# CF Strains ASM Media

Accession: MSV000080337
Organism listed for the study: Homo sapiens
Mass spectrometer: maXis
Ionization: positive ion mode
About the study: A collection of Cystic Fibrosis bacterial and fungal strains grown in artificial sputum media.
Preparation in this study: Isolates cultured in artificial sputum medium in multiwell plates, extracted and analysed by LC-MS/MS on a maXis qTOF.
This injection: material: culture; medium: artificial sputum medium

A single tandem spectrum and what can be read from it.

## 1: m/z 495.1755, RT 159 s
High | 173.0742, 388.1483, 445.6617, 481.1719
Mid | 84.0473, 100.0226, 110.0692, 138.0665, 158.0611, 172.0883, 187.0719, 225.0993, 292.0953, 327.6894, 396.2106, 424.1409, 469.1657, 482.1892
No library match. No confident formula. Neutral losses: C8H13NO5 to 292.0953.
